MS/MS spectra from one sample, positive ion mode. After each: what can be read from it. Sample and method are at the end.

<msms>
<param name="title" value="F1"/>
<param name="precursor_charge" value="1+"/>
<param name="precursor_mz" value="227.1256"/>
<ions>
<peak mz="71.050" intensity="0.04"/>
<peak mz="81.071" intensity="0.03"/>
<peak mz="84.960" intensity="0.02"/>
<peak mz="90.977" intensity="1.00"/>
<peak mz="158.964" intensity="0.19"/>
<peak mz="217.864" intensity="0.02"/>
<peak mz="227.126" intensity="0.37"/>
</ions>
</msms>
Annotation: Ion formula probably C10H20NaO4+. This spectrum alone may not be enough to confirm it. Some main peaks are unassigned, so the spectrum may be mixed. The spectrum may be mixed. RT = 387 s Collision energy 40.

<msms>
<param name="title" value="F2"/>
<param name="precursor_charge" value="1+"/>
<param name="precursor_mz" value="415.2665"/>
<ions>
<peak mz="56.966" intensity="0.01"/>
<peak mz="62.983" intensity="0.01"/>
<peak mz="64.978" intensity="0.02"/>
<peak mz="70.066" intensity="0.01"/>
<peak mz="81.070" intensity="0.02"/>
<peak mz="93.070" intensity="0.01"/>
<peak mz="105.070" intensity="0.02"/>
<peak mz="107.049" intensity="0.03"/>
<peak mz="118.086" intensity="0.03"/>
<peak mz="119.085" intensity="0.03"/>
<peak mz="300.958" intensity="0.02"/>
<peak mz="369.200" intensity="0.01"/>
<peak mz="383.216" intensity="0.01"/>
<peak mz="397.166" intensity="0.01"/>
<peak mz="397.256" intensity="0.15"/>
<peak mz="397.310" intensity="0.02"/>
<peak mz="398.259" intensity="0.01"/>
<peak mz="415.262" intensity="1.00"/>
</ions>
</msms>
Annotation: Neutral losses: H2O to 397.256. Small ions: 119.085 C9H11+, 118.086 C5H12NO2+, 105.070 C8H9+, 93.070 C7H9+, 81.070 C6H9+, 70.066 C4H8N+. Formula: undetermined. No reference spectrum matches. RT = 382 s Collision energy 40.

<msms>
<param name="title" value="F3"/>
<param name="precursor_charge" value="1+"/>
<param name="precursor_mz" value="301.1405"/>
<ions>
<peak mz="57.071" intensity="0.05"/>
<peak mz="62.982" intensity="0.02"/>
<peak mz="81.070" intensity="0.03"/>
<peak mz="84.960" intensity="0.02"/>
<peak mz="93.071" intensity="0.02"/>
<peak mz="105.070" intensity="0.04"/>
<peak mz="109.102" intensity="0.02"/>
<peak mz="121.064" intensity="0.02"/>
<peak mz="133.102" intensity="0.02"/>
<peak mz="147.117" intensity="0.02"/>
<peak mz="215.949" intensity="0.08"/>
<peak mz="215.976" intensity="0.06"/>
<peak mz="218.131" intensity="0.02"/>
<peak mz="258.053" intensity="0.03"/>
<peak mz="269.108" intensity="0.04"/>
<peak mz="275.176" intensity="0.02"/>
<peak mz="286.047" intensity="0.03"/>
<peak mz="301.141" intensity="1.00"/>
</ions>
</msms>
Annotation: Ion formula probably C16H22NaO4+. Estimated probability 0.58. The spectrum may be mixed. RT = 386 s Collision energy 40.
Peak assignments: m/z 57.071 C4H9+; m/z 81.070 C6H9+; m/z 93.071 C7H9+; m/z 105.070 C8H9+ (C8H13NaO4 lost); m/z 109.102 C8H13+ (C8H9NaO4 lost); m/z 121.064 C8H9O+ (C8H13NaO3 lost); m/z 133.102 C10H13+ (C6H9NaO4 lost); m/z 147.117 C11H15+ (C5H7NaO4 lost); m/z 218.131 C14H18O2+•; m/z 301.141 precursor

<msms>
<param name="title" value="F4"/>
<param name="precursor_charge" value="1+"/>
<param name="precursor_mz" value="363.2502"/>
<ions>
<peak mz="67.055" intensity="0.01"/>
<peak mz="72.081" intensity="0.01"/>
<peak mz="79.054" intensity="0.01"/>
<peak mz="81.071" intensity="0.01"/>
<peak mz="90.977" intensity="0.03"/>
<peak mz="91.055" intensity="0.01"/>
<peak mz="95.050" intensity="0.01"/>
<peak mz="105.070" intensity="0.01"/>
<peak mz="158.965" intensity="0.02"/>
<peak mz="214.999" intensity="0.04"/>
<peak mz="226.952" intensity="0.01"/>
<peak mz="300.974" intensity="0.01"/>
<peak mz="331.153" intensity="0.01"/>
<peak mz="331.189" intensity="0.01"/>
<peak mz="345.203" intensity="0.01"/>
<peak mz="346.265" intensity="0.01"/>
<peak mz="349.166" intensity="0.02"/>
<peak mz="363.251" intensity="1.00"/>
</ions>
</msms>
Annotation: The ion is C20H36NaO4+. Another ion of the same compound would help confirm this. RT = 383 s Collision energy 40.

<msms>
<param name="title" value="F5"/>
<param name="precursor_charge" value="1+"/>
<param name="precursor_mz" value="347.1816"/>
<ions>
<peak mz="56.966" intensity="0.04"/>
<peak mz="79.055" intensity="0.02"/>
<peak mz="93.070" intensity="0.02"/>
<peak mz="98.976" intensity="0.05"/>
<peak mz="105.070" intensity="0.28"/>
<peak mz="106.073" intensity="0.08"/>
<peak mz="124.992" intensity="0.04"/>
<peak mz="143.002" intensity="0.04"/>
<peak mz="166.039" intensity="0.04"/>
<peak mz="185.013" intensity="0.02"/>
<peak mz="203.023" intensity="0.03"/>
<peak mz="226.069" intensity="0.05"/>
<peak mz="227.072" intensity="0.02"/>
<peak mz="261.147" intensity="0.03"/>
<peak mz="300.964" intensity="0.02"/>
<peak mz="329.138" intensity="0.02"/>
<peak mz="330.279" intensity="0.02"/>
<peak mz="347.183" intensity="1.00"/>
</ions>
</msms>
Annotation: Small ions: 105.070 C8H9+, 93.070 C7H9+, 79.055 C6H7+. Formula: undetermined. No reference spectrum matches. RT = 384 s Collision energy 40.

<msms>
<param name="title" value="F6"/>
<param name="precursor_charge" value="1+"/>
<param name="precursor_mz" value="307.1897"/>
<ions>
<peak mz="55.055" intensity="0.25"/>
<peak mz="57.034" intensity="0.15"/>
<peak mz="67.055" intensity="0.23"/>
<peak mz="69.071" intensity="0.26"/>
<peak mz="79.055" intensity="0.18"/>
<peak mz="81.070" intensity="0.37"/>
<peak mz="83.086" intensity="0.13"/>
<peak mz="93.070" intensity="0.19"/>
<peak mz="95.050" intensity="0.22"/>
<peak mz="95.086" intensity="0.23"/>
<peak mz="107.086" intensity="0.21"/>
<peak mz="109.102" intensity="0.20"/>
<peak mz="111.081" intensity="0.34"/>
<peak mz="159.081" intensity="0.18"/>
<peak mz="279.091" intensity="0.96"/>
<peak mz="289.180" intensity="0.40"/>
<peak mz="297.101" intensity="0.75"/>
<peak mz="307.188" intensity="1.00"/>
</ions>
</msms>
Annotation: Neutral losses: H2O to 289.180. Small ions: 111.081 C7H11O+, 109.102 C8H13+, 107.086 C8H11+, 95.086 C7H11+, 95.050 C6H7O+, 93.070 C7H9+, 83.086 C6H11+, 81.070 C6H9+, 79.055 C6H7+, 69.071 C5H9+, 67.055 C5H7+, 57.034 C3H5O+, 55.055 C4H7+. Formula: undetermined. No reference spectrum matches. The spectrum may be mixed. RT = 383 s Collision energy 40.

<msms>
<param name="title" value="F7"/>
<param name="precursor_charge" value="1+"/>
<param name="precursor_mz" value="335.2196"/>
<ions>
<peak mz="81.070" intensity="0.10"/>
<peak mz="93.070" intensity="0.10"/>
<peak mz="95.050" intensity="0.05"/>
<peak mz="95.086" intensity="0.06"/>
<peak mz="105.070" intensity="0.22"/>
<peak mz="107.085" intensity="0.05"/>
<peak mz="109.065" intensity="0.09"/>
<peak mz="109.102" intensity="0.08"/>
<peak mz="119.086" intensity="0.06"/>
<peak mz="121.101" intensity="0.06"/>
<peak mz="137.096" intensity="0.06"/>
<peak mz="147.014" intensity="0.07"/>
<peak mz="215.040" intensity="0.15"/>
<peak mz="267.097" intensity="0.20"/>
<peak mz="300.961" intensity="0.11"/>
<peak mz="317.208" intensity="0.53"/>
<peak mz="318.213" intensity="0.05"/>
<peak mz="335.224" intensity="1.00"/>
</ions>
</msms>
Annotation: Small ions: 121.101 C9H13+, 119.086 C9H11+, 109.102 C8H13+, 107.085 C8H11+, 105.070 C8H9+, 95.086 C7H11+, 95.050 C6H7O+, 93.070 C7H9+, 81.070 C6H9+. Formula: undetermined. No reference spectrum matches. The spectrum may be mixed. RT = 387 s Collision energy 40.

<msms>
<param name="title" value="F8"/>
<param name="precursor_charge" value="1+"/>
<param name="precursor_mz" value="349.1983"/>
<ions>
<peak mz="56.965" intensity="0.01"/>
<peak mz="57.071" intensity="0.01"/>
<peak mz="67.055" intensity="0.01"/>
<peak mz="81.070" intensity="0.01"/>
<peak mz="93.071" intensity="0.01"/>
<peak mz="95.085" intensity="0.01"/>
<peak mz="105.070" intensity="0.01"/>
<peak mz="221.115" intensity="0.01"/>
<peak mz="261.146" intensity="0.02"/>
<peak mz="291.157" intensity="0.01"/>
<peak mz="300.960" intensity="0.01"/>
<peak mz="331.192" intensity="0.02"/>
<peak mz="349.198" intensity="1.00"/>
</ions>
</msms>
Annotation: Ion formula probably C18H30NaO5+. Estimated probability 0.75. RT = 385 s Collision energy 40.
Ranked candidates for C18H30O5 [M+Na]+: 4% 2,3-Dinor-PGE1, CCCCCC(O)C=CC1C(O)CC(=O)C1CCCCC(=O)O; 4% CCC1C(=O)CC(O)C1C=CC(O)CCCCCCCC(=O)O; 3% 9-epi-9-E1t-PhytoP, CCC1C(O)CC(=O)C1C=CC(O)CCCCCCCC(=O)O; 89% none of these
Peak assignments: m/z 57.071 C4H9+; m/z 67.055 C5H7+; m/z 81.070 C6H9+; m/z 93.071 C7H9+; m/z 95.085 C7H11+; m/z 105.070 C8H9+; m/z 221.115 C11H18NaO3+ (C7H12O2 lost); m/z 261.146 C14H22NaO3+ (C4H8O2 lost); m/z 291.157 C15H24NaO4+ (C3H6O lost); m/z 349.198 precursor

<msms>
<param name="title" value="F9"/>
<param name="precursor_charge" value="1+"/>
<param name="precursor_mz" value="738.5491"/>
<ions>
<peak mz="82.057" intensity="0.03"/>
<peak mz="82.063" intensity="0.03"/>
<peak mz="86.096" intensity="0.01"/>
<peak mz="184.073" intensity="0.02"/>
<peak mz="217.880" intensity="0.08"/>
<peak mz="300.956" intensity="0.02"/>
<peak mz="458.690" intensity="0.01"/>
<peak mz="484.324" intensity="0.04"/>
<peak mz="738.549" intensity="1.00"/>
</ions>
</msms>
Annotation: Ion formula probably C40H77NNaO9+. A better scan would help confirm this. RT = 387 s Collision energy 40.

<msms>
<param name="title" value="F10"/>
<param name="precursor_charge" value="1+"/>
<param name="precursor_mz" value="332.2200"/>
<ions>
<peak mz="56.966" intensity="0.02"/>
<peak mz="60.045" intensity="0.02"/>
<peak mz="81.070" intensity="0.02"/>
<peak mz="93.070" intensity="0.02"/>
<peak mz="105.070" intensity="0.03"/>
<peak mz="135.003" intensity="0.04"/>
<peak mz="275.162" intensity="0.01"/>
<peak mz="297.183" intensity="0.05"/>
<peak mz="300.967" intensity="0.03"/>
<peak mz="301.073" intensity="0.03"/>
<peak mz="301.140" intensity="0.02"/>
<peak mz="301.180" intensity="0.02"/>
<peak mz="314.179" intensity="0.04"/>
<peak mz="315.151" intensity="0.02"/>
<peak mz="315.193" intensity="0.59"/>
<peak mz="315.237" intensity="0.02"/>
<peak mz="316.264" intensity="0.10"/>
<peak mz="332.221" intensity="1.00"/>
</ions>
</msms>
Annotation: Neutral losses: NH3 to 315.193. Small ions: 105.070 C8H9+. Candidate ion formulas, none certain: C18H31NNaO3+ (score 0.12, explains 51%). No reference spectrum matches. The spectrum may be mixed. RT = 387 s Collision energy 40.

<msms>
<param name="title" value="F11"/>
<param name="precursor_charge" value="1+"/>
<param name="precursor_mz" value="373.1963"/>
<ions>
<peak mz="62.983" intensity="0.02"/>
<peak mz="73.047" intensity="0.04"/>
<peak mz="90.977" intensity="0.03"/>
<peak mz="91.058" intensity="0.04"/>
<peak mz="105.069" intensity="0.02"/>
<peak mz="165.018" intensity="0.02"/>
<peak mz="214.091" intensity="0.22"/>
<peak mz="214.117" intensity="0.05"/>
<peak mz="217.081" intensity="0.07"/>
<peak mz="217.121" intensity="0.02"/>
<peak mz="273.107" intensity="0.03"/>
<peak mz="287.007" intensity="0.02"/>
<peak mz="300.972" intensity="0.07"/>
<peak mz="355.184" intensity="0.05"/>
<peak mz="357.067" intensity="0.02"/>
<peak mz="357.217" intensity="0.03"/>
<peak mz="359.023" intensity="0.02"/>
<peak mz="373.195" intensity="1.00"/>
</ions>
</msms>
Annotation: Small ions: 105.069 C8H9+. Formula: undetermined. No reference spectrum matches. RT = 387 s Collision energy 40.

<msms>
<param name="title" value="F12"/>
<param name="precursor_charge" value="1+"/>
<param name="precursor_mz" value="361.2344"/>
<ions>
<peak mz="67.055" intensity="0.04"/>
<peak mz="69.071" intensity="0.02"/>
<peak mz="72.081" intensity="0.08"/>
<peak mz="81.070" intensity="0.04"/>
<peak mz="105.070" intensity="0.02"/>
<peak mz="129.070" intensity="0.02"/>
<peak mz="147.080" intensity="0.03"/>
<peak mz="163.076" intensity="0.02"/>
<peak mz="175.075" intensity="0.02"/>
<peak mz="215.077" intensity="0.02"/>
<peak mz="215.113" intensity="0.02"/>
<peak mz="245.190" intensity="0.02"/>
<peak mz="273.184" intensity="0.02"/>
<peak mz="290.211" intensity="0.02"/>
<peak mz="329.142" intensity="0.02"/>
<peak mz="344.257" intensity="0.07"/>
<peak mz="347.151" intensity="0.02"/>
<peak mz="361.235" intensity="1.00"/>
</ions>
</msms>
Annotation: Ion C20H34NaO4+, likely [M+Na]+ of C20H34O4; structure open. Another ion of the same compound would help confirm this. Estimated probability 0.77. RT = 386 s Collision energy 40.
Peak assignments: m/z 67.055 C5H7+; m/z 69.071 C5H9+; m/z 81.070 C6H9+; m/z 105.070 C8H9+; m/z 129.070 C10H9+; m/z 147.080 C10H11O+; m/z 163.076 C10H11O2+ (C10H23NaO2 lost); m/z 175.075 C11H11O2+ (C9H23NaO2 lost); m/z 245.190 C17H25O+ (C3H9NaO3 lost); m/z 361.235 precursor

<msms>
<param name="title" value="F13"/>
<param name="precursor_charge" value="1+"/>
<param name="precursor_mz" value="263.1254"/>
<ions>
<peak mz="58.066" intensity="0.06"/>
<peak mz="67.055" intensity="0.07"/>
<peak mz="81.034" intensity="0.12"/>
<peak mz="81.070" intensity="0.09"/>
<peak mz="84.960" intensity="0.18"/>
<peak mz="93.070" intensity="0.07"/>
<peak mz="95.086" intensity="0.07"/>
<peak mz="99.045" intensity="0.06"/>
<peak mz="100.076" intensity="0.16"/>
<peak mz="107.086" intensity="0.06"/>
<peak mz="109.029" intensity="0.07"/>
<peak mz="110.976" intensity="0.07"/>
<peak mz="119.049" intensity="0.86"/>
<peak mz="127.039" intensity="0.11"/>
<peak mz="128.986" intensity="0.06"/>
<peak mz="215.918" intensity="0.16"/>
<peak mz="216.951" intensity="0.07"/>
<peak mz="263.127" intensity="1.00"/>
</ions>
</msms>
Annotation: Small ions: 109.029 C6H5O2+, 107.086 C8H11+, 100.076 C5H10NO+, 99.045 C5H7O2+, 95.086 C7H11+, 93.070 C7H9+, 81.070 C6H9+, 81.034 C5H5O+, 67.055 C5H7+, 58.066 C3H8N+. Formula: undetermined. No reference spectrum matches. The spectrum may be mixed. RT = 385 s Collision energy 40.

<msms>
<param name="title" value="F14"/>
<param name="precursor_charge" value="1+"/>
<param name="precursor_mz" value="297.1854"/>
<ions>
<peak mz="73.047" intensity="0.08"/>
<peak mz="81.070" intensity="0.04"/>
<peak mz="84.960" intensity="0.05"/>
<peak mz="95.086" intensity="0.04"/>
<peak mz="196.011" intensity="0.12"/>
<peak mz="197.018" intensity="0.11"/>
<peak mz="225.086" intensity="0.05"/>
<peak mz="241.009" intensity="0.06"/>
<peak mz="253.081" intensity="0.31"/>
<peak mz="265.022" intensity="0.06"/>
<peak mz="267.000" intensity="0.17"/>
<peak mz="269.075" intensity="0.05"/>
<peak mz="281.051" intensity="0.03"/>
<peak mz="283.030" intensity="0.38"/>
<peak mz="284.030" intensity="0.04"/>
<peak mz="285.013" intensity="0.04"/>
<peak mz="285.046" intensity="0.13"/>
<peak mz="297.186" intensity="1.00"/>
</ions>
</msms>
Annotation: Ion formula probably C20H25O2+. This spectrum alone may not be enough to confirm it. The spectrum may be mixed. RT = 387 s Collision energy 40.

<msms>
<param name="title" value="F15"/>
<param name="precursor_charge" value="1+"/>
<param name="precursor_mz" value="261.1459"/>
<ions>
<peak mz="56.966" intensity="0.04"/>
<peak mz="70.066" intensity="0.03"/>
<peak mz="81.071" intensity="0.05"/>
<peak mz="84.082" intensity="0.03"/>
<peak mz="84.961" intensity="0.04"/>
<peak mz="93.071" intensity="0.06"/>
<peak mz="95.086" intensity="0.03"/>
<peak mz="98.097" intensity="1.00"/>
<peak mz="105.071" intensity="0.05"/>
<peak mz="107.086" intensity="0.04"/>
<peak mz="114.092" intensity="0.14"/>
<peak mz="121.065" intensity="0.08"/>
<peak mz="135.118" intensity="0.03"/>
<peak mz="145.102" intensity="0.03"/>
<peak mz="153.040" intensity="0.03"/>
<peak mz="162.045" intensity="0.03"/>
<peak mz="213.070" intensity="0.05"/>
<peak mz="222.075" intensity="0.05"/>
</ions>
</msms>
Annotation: Small ions: 121.065 C8H9O+, 114.092 C6H12NO+, 105.071 C8H9+, 98.097 C6H12N+, 93.071 C7H9+. Formula: undetermined. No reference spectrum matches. The spectrum may be mixed. RT = 386 s Collision energy 40.

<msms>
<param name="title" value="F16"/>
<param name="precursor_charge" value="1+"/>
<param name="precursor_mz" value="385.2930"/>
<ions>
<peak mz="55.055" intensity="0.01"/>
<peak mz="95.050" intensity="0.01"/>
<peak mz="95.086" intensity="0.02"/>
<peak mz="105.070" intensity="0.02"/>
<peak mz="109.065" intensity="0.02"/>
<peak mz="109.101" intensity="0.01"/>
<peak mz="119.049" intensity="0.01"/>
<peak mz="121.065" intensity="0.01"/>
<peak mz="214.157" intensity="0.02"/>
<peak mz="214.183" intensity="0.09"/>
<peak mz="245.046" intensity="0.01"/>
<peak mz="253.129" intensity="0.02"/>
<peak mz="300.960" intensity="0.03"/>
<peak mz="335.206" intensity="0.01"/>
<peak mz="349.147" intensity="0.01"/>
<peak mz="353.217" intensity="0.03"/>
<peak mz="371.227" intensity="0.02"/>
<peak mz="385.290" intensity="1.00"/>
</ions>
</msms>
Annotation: Small ions: 121.065 C8H9O+, 109.101 C8H13+, 105.070 C8H9+, 95.086 C7H11+, 95.050 C6H7O+, 55.055 C4H7+. Formula: undetermined. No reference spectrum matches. RT = 382 s Collision energy 40.

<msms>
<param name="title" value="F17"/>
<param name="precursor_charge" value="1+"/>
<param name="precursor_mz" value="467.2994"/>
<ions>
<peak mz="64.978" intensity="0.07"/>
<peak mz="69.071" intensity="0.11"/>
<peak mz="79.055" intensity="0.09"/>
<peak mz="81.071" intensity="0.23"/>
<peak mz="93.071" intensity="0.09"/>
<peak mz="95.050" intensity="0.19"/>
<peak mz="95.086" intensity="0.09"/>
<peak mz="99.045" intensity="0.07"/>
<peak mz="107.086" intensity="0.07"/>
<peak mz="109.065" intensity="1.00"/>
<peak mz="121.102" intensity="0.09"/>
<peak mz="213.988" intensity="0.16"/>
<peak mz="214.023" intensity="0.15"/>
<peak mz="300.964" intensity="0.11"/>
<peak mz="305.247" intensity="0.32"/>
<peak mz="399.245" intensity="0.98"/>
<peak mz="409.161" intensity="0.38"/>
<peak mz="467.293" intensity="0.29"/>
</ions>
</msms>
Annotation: Neutral losses: C6H10O5 to 305.247. Small ions: 121.102 C9H13+, 109.065 C7H9O+, 107.086 C8H11+, 99.045 C5H7O2+, 95.086 C7H11+, 95.050 C6H7O+, 93.071 C7H9+, 81.071 C6H9+, 79.055 C6H7+, 69.071 C5H9+. Formula: undetermined. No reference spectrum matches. RT = 382 s Collision energy 40.

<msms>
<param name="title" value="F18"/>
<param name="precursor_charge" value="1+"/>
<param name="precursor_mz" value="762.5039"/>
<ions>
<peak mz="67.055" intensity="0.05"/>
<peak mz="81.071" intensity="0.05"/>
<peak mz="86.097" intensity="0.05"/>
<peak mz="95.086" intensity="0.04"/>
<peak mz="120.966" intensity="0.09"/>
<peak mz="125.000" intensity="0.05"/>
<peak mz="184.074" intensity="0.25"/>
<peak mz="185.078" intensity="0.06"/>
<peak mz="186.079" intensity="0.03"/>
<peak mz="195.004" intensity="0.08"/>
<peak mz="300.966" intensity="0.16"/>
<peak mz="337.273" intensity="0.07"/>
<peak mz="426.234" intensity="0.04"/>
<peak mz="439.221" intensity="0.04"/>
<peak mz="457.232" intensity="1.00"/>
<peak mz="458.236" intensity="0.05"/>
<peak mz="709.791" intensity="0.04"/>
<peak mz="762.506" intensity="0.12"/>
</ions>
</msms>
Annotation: [M+Na]+ of C41H74NO8P; a weak lead is LNAPE 18:2/N-18:2, CCCCCC=CCC=CCCCCCCCC(=O)NCCOP(=O)(O)OCC(O)COC(=O)CCCCCCCC=CCC=CCCCCC or something close to it. Likely class: Glycerophospholipids. Estimated probability 0.54. RT = 386 s Collision energy 40.
Ranked candidates for C41H74NO8P [M+Na]+: 54% LNAPE 18:2/N-18:2, CCCCCC=CCC=CCCCCCCCC(=O)NCCOP(=O)(O)OCC(O)COC(=O)CCCCCCCC=CCC=CCCCCC; 46% none of these
Peak assignments: m/z 67.055 C5H7+; m/z 81.071 C6H9+; m/z 86.097 C5H12N+; m/z 195.004 C3H9NaO6P+; m/z 457.232 C21H39NaO7P+; m/z 762.506 precursor

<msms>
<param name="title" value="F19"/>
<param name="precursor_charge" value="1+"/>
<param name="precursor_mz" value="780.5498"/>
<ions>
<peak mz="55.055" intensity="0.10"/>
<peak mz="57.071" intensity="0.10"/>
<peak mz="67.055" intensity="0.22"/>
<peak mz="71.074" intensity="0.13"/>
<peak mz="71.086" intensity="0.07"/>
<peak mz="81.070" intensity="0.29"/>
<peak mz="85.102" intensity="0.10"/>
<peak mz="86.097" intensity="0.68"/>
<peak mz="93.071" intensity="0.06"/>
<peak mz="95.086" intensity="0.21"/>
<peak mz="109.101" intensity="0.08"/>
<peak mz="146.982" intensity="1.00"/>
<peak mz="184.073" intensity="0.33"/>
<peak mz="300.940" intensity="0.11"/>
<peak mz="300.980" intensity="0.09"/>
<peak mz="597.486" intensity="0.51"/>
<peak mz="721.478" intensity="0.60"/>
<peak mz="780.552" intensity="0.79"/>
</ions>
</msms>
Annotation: Ion C42H80NNaO8P+, likely [M+Na]+ of C42H80NO8P; structure open. Likely class: Glycerophospholipids. Estimated probability 0.89. RT = 384 s Collision energy 40.
Peak assignments: m/z 55.055 C4H7+; m/z 57.071 C4H9+; m/z 67.055 C5H7+; m/z 71.086 C5H11+; m/z 81.070 C6H9+; m/z 85.102 C6H13+; m/z 86.097 C5H12N+; m/z 93.071 C7H9+; m/z 95.086 C7H11+; m/z 109.101 C8H13+; m/z 146.982 C2H5NaO4P+; m/z 721.478 C39H71NaO8P+ (C3H9N lost); m/z 780.552 precursor

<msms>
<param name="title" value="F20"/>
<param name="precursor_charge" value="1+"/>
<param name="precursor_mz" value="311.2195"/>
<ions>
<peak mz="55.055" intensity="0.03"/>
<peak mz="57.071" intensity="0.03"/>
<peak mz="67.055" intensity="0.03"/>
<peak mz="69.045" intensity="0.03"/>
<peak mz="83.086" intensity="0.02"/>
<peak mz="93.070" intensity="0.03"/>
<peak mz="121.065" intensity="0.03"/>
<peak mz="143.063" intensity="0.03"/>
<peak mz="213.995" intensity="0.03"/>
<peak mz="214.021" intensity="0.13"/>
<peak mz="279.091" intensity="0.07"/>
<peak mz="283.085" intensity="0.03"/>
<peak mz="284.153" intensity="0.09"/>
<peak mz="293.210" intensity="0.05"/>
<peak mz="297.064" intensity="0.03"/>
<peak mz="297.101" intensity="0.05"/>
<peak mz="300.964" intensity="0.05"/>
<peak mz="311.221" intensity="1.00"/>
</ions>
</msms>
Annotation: Neutral losses: H2O to 293.210. Small ions: 93.070 C7H9+, 83.086 C6H11+, 69.045 C3H5N2+, 67.055 C5H7+, 57.071 C4H9+, 55.055 C4H7+. Formula: undetermined. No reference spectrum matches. RT = 382 s Collision energy 40.

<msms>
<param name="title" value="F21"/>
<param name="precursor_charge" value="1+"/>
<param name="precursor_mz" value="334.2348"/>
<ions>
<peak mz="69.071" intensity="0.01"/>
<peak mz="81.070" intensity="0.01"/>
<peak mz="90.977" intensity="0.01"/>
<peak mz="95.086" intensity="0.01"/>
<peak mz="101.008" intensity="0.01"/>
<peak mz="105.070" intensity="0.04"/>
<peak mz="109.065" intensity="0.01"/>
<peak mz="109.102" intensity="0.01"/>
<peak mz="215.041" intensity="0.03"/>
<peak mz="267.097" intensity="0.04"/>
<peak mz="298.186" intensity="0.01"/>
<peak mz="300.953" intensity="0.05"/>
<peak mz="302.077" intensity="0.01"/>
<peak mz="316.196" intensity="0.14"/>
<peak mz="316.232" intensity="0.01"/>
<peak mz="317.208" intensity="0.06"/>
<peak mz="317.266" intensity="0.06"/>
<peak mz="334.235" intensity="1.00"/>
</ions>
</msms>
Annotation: Neutral losses: NH3 to 317.208. Small ions: 109.102 C8H13+, 105.070 C8H9+, 95.086 C7H11+, 81.070 C6H9+, 69.071 C5H9+. Formula: undetermined. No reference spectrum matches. RT = 387 s Collision energy 40.

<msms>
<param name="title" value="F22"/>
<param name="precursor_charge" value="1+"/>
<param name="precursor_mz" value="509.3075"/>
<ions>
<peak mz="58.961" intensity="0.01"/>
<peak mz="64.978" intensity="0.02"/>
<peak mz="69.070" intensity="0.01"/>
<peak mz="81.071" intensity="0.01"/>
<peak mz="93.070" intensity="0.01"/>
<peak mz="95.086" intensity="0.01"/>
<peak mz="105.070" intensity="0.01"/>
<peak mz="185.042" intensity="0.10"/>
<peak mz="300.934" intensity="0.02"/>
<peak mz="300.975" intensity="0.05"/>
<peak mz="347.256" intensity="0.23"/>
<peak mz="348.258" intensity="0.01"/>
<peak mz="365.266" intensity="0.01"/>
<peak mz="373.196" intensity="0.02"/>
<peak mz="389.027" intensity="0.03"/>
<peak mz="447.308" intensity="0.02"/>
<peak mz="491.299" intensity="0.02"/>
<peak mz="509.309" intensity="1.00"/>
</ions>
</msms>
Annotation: Ion C26H46NaO8+, likely [M+Na]+ of C26H46O8; structure open. A better scan would help confirm this. Estimated probability 0.91. RT = 385 s Collision energy 40.
Peak assignments: m/z 69.070 C5H9+; m/z 81.071 C6H9+; m/z 93.070 C7H9+; m/z 95.086 C7H11+; m/z 105.070 C8H9+; m/z 185.042 C6H10NaO5+; m/z 347.256 C20H36NaO3+ (C6H10O5 lost); m/z 365.266 C20H38NaO4+ (C6H8O4 lost); m/z 447.308 C25H44NaO5+ (CH2O3 lost); m/z 491.299 C26H44NaO7+ (H2O lost); m/z 509.309 precursor

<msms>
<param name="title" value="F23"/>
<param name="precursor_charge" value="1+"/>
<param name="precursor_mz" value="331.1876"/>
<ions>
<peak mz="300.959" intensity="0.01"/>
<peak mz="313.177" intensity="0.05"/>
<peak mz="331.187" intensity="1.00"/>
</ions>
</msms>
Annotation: Ion formula probably C18H28NaO4+. A better scan would help confirm this. Estimated probability 0.87. RT = 386 s Collision energy 40.
Peak assignments: m/z 313.177 C18H26NaO3+ (H2O lost); m/z 331.187 precursor

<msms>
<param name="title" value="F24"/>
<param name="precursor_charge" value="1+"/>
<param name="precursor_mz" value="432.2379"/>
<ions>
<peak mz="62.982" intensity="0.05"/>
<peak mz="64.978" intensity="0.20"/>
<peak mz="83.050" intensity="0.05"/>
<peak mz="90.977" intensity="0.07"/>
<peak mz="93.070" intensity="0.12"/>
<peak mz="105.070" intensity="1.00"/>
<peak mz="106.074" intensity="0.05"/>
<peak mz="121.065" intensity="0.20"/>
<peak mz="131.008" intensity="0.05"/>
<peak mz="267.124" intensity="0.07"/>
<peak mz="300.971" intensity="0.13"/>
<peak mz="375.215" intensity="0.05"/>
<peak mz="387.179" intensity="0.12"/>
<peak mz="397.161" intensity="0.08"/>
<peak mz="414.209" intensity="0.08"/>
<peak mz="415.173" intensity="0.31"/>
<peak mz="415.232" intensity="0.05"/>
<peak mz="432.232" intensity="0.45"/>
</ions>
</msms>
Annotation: Ion formula probably C24H34NO6+. Estimated probability 0.51. RT = 382 s Collision energy 40.
Peak assignments: m/z 83.050 C5H7O+; m/z 93.070 C7H9+; m/z 105.070 C8H9+; m/z 121.065 C8H9O+; m/z 267.124 C14H19O5+ (C10H15NO lost); m/z 387.179 C22H27O6+ (C2H7N lost)

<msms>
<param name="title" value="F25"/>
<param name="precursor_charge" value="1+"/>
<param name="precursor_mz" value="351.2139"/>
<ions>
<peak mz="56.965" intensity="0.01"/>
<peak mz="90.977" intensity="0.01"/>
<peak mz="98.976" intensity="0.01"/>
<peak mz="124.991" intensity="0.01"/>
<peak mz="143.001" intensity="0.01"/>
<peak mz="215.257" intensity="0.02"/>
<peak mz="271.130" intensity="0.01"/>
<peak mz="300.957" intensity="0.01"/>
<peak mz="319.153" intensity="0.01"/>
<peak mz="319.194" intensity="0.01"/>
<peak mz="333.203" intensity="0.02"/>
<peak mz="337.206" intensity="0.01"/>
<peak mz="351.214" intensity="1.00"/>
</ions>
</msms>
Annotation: Ion formula probably C18H32NaO5+. A better scan would help confirm this. RT = 385 s Collision energy 40.

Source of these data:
Organism: Triticum aestivum
Mass spectrometer: Thermo Q Exactive HF-X Orbitrap
Strain: Zhengmai 7698
Method: positive polarity, C18
Material: grain
Extract: 80% methanol
Sample: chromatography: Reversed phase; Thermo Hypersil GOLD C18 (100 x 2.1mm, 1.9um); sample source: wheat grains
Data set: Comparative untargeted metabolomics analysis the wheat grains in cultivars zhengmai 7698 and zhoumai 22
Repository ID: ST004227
